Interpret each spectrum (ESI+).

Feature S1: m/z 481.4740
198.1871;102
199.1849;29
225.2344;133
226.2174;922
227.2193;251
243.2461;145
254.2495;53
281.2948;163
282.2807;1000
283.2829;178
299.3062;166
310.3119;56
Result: Likely formula C30H60N2O2 ([M+H]+, ion C30H61N2O2+). Retention time: 613 s.

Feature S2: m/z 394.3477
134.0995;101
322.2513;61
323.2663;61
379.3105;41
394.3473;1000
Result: The ion is C28H44N+. This scan alone may not settle the call. Retention time: 608 s.

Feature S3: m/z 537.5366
115.9629;18
208.8894;19
253.0423;48
256.2628;18
274.8050;17
281.2958;119 <C18H37N2+>
282.2794;1000 <C18H36NO+>
283.2832;176
284.2846;27
299.3069;182 <C18H39N2O+>
300.3098;30
307.1122;32
309.1039;40
318.7968;49
320.8026;22
336.8062;36
363.7910;53
365.1704;56
381.7994;22
408.7884;45
421.2238;20
426.7978;31
453.7826;24
Result: [M+H]+ of C34H68N2O2; a weak lead is N-[2-(hexadecanoylamino)ethyl]hexadecanamide, CCCCCCCCCCCCCCCC(=O)NCCNC(=O)CCCCCCCCCCCCCCC or something close to it. Class: Fatty Acyls. This scan alone may not settle the call. (p = 0.59). Retention time: 612 s.
Candidates for C34H68N2O2 [M+H]+, with the chance of each: N-[2-(hexadecanoylamino)ethyl]hexadecanamide, CCCCCCCCCCCCCCCC(=O)NCCNC(=O)CCCCCCCCCCCCCCC 0.59; something else 0.41

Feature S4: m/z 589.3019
184.8859;37
273.1591;34
288.1447;92 <C13H22NO6+>
301.1559;1000 <C17H21N2O3+>
302.1567;207
310.3129;142
558.0069;34
586.5362;52
587.5513;213
Result: Likely formula C33H40N4O6 ([M+H]+, ion C33H41N4O6+). This scan alone may not settle the call. (p = 0.76). Retention time: 559 s.
Candidates for C33H40N4O6 [M+H]+, with the chance of each: CCC1=C(C)C(=Cc2[nH]c(Cc3[nH]c(C=C4NC(=O)C(C)=C4CC)c(C)c3CCC(=O)O)c(CCC(=O)O)c2C)NC1=O 0.27; CCC1=C(C)C(=O)N=C1Cc1[nH]c(Cc2[nH]c(CC3=NC(=O)C(C)=C3CC)c(C)c2CCC(=O)O)c(CCC(=O)O)c1C 0.07; CCC1=C(C)C(=Cc2[nH]c(Cc3[nH]c(C=C4NC(=O)C(CC)=C4C)c(C)c3CCC(=O)O)c(CCC(=O)O)c2C)NC1=O 0.03; something else 0.63

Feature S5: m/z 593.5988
115.9636;46
309.3321;131
310.3110;1000 <C20H40NO+>
311.3152;145
312.3205;55
327.3381;255 <C20H43N2O+>
328.3455;95
433.2975;143
Result: Likely CCCCCCCCCCCCCCCCCC(=O)NCCNC(=O)CCCCCCCCCCCCCCCCC or a close isomer (C38H76N2O2, [M+H]+). (p = 0.75). Retention time: 646 s.
Candidates for C38H76N2O2 [M+H]+, with the chance of each: CCCCCCCCCCCCCCCCCC(=O)NCCNC(=O)CCCCCCCCCCCCCCCCC 0.75; something else 0.25

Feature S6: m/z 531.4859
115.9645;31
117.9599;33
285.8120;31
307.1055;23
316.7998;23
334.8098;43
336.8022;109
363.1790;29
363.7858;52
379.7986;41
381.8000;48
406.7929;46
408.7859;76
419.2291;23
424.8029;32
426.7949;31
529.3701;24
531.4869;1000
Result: The ion is C32H64N2NaO2+. This ion alone may not settle the call. Retention time: 653 s.

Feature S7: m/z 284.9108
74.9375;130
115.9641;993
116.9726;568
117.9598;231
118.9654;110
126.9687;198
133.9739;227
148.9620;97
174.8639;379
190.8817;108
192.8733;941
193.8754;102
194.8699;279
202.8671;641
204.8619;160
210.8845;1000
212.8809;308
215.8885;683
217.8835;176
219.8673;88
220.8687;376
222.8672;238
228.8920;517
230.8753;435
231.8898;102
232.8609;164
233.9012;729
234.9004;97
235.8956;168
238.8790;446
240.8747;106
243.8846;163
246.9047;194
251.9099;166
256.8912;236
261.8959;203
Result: Likely inorganic or metal-containing ion. (p = 0.80). Retention time: 646 s.

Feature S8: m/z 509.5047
225.2329;35
226.2173;198 <C14H28NO+>
227.2216;31
243.2408;25
253.2630;144 <C16H33N2+>
254.2483;1000 <C16H32NO+>
255.2502;208
256.2574;23
271.2750;150 <C16H35N2O+>
272.2767;30
281.2957;138 <C18H37N2+>
282.2796;990 <C18H36NO+>
283.2823;184
284.2867;15
299.3061;133 <C18H39N2O+>
300.3069;42
309.3300;24
310.3108;170 <C20H40NO+ (loss of C12H25NO)>
311.3155;40
318.7942;22
327.3351;24
363.7889;12
426.8055;11
507.3206;11
509.5001;29 <C32H65N2O2+ (precursor)>
Result: [M+H]+ of C32H64N2O2; a weak lead is N-[2-(tetradecanoylamino)ethyl]hexadecanamide, CCCCCCCCCCCCCCCC(=O)NCCNC(=O)CCCCCCCCCCCCC or something close to it. (p = 0.50). Retention time: 652 s.
Candidates for C32H64N2O2 [M+H]+, with the chance of each: N-[2-(tetradecanoylamino)ethyl]hexadecanamide, CCCCCCCCCCCCCCCC(=O)NCCNC(=O)CCCCCCCCCCCCC 0.50; something else 0.50

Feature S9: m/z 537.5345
184.8877;39
253.0428;38
281.2966;153
282.2796;1000 <C18H36NO+>
283.2837;230
299.3044;176
300.3065;52
Result: Likely formula C34H68N2O2 ([M+H]+, ion C34H69N2O2+). This scan alone may not settle the call. (p = 0.81). Retention time: 572 s.
Candidates for C34H68N2O2 [M+H]+, with the chance of each: N-[2-(hexadecanoylamino)ethyl]hexadecanamide, CCCCCCCCCCCCCCCC(=O)NCCNC(=O)CCCCCCCCCCCCCCC 0.46; something else 0.54

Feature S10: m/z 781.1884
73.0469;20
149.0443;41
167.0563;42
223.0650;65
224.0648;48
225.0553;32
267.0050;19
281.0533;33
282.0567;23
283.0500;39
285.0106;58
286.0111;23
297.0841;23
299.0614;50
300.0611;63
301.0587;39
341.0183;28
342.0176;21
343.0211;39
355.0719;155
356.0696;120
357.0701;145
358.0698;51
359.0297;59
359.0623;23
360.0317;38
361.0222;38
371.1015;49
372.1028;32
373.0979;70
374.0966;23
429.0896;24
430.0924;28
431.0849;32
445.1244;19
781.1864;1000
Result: Small ions: 167.0563 C6H7N4O2+. Retention time: 609 s.

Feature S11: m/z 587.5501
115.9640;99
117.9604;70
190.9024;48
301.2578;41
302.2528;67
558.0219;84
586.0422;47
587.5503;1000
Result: The ion is C36H72N2NaO2+. This ion alone may not settle the call. Retention time: 656 s.

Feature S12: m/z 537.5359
190.8713;25
262.8610;19
281.2952;168 <C18H37N2+>
282.2802;1000 <C18H36NO+>
283.2823;196
299.3065;193 <C18H39N2O+>
300.3064;46
307.1106;29
307.7968;29
309.1063;38
310.3146;18
318.7935;84
319.7945;25
336.8052;68
343.8209;22
354.8188;34
363.1740;22
363.7933;87
364.8003;15
365.1710;32
379.7892;16
381.8031;93
408.7861;80
426.7978;65
441.2147;16
444.7971;16
453.7842;52
471.7892;21
489.7977;23
537.5407;22 <C34H69N2O2+ (precursor)>
Result: [M+H]+ of C34H68N2O2; a weak lead is N-[2-(hexadecanoylamino)ethyl]hexadecanamide, CCCCCCCCCCCCCCCC(=O)NCCNC(=O)CCCCCCCCCCCCCCC or something close to it. Class: Fatty Acyls. (p = 0.65). Retention time: 644 s.
Candidates for C34H68N2O2 [M+H]+, with the chance of each: N-[2-(hexadecanoylamino)ethyl]hexadecanamide, CCCCCCCCCCCCCCCC(=O)NCCNC(=O)CCCCCCCCCCCCCCC 0.65; something else 0.35

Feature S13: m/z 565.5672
281.2954;193 <C18H37N2+>
282.2800;983 <C18H36NO+>
283.2834;203
284.2871;23
299.3059;246 <C18H39N2O+>
300.3088;39
309.3269;181 <C20H41N2+>
310.3112;1000 <C20H40NO+>
311.3145;219
312.3170;28
327.3372;241 <C20H43N2O+>
328.3414;47
565.5667;73 <C36H73N2O2+ (precursor)>
Result: Likely N-[2-(hexadecanoylamino)ethyl]octadecanamide, CCCCCCCCCCCCCCCCCC(=O)NCCNC(=O)CCCCCCCCCCCCCCC or a close isomer (C36H72N2O2, [M+H]+). (p = 0.73). Retention time: 622 s.
Candidates for C36H72N2O2 [M+H]+, with the chance of each: N-[2-(hexadecanoylamino)ethyl]octadecanamide, CCCCCCCCCCCCCCCCCC(=O)NCCNC(=O)CCCCCCCCCCCCCCC 0.73; something else 0.27

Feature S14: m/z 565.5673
281.2939;165
282.2798;1000 <C18H36NO+>
283.2834;200
299.3050;178 <C18H39N2O+>
300.3089;62
309.3260;194 <C20H41N2+>
310.3115;975 <C20H40NO+>
311.3147;203
312.3179;38
327.3362;169 <C20H43N2O+>
328.3414;37
524.4118;23
548.5488;13
563.3685;16
565.5607;61 <C36H73N2O2+ (precursor)>
Result: Likely N-[2-(hexadecanoylamino)ethyl]octadecanamide, CCCCCCCCCCCCCCCCCC(=O)NCCNC(=O)CCCCCCCCCCCCCCC or a close isomer (C36H72N2O2, [M+H]+). (p = 0.73). Retention time: 654 s.
Candidates for C36H72N2O2 [M+H]+, with the chance of each: N-[2-(hexadecanoylamino)ethyl]octadecanamide, CCCCCCCCCCCCCCCCCC(=O)NCCNC(=O)CCCCCCCCCCCCCCC 0.73; something else 0.27

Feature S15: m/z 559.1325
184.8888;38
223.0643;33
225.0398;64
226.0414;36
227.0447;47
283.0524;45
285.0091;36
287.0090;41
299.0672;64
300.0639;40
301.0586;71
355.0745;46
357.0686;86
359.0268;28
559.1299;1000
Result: Likely siloxane background ion. This scan alone may not settle the call. (p = 0.93). Retention time: 520 s.

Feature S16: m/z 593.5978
282.2774;22
284.8106;14
309.3258;181 <C20H41N2+>
310.3114;1000 <C20H40NO+>
311.3139;227
312.3159;17
327.3376;233 <C20H43N2O+>
328.3409;55
338.3433;18
575.5792;12
593.5969;39 <C38H77N2O2+ (precursor)>
Result: Likely CCCCCCCCCCCCCCCCCC(=O)NCCNC(=O)CCCCCCCCCCCCCCCCC or a close isomer (C38H76N2O2, [M+H]+). (p = 0.75). Retention time: 584 s.
Candidates for C38H76N2O2 [M+H]+, with the chance of each: CCCCCCCCCCCCCCCCCC(=O)NCCNC(=O)CCCCCCCCCCCCCCCCC 0.75; something else 0.25

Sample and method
Organism or sample type: Acinonyx jubatus
Mass spectrometer: maXis
Run details: health: unhealthy; material: feces; method: C18 positive ESI maXis; time: Day 17
Data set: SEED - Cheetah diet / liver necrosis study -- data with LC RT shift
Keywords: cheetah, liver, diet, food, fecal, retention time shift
